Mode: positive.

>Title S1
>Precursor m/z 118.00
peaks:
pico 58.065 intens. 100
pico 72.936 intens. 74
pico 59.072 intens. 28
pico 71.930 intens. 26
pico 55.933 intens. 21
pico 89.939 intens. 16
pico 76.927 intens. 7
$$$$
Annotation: Likely inorganic or metal-containing ion. Observed at 8.0 min.

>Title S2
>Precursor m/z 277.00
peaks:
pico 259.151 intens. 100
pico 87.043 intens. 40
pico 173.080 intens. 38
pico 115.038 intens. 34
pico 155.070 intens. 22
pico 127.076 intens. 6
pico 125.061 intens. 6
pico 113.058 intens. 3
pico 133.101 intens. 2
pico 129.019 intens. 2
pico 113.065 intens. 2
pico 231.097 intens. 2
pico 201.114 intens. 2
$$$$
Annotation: Likely inorganic or metal-containing ion. A better scan would help confirm this. Observed at 8.0 min.

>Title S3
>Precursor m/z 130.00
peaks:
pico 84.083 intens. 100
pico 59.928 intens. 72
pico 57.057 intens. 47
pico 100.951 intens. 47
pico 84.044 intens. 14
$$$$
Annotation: Likely inorganic or metal-containing ion. A better scan would help confirm this. Observed at 8.0 min.

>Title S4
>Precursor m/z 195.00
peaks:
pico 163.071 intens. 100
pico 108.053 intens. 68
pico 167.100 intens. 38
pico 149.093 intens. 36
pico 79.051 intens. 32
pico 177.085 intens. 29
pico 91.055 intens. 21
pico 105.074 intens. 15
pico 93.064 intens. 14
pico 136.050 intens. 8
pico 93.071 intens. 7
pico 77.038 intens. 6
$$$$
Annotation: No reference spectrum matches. No confident formula. Observed at 8.0 min.

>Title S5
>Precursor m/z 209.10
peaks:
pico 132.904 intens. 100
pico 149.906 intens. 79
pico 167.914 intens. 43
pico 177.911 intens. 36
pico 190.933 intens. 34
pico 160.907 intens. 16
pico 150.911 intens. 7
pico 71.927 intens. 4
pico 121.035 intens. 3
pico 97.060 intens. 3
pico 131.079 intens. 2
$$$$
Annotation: Likely inorganic or metal-containing ion. Observed at 8.0 min.

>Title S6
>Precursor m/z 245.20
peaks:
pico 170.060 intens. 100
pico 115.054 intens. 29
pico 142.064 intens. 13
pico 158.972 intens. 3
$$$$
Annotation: Likely inorganic or metal-containing ion. A better scan would help confirm this. Observed at 8.0 min.

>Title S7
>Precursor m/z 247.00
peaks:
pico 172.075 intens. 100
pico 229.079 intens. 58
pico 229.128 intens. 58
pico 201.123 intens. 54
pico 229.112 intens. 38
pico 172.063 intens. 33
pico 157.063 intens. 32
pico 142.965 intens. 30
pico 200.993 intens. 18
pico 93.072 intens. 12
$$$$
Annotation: Likely inorganic or metal-containing ion. A better scan would help confirm this. Observed at 8.0 min.

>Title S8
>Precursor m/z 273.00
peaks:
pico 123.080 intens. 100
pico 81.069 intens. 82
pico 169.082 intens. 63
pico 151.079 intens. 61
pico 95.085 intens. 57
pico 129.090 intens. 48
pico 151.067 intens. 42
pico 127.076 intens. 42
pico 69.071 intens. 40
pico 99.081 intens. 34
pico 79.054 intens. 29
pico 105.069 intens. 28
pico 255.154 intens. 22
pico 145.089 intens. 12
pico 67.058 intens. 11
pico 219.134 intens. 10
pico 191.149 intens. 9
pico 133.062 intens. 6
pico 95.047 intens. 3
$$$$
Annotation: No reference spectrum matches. No confident formula. Observed at 8.0 min.

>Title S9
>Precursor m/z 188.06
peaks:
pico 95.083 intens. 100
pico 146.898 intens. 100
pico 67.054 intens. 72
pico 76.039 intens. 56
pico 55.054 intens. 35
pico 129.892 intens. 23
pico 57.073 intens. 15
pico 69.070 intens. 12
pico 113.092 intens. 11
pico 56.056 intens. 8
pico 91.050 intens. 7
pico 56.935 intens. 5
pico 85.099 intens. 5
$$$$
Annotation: Likely inorganic or metal-containing ion. A better scan would help confirm this. Observed at 8.0 min.

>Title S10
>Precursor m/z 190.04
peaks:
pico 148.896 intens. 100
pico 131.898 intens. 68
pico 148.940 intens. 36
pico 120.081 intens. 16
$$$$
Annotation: Likely inorganic or metal-containing ion. A better scan would help confirm this. Observed at 8.0 min.

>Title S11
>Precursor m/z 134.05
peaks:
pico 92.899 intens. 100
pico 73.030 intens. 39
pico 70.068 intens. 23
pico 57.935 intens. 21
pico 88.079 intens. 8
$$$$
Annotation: Likely inorganic or metal-containing ion. A better scan would help confirm this. Observed at 8.0 min.

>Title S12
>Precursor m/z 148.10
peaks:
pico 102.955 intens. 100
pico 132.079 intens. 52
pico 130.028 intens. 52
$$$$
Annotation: Likely inorganic or metal-containing ion. A better scan would help confirm this. Observed at 8.0 min.

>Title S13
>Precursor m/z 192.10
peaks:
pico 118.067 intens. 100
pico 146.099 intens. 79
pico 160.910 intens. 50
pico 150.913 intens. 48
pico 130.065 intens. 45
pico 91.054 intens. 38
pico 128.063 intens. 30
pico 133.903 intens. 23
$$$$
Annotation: Likely inorganic or metal-containing ion. A better scan would help confirm this. Observed at 8.0 min.

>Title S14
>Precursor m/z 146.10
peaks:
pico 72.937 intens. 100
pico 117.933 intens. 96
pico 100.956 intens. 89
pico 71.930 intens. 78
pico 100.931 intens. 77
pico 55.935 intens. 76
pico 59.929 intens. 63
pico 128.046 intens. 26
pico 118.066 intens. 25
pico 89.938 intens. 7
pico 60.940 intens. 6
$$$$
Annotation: Likely inorganic or metal-containing ion. A better scan would help confirm this. Observed at 8.0 min.

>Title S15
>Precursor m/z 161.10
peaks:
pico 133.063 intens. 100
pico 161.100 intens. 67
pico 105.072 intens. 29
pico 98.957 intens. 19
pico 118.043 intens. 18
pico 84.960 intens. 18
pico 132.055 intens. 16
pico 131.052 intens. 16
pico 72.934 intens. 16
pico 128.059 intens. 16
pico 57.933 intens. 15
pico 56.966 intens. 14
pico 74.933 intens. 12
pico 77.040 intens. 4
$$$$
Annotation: Likely inorganic or metal-containing ion. A better scan would help confirm this. Observed at 8.1 min.

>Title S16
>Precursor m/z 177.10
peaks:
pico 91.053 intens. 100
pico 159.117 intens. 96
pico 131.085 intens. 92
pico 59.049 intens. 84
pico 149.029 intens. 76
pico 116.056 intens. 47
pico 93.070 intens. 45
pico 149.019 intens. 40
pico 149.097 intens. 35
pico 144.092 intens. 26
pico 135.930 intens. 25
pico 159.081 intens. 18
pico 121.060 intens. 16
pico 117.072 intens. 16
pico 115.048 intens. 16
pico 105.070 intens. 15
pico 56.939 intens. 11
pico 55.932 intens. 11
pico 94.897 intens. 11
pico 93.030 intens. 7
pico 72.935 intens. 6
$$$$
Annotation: Likely inorganic or metal-containing ion. A better scan would help confirm this. Observed at 8.1 min.

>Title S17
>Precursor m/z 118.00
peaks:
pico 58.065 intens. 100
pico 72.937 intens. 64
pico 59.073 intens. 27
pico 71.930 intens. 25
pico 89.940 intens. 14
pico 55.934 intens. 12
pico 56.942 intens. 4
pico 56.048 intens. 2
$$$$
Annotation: Likely inorganic or metal-containing ion. Observed at 8.1 min.

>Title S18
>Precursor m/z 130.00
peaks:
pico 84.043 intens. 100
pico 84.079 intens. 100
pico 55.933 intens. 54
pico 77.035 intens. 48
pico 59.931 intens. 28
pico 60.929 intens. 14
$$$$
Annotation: Likely inorganic or metal-containing ion. A better scan would help confirm this. Observed at 8.1 min.

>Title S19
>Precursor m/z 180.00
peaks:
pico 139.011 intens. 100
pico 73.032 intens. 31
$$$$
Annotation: Likely inorganic or metal-containing ion. A better scan would help confirm this. Observed at 8.1 min.

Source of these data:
Species: Mus musculus
Instrument: ABI Sciex 5600 TripleTOF
Genotype: Ahr heterozygous (Ahr+/-)
Material: serum
Treatment: none (chow diet)
This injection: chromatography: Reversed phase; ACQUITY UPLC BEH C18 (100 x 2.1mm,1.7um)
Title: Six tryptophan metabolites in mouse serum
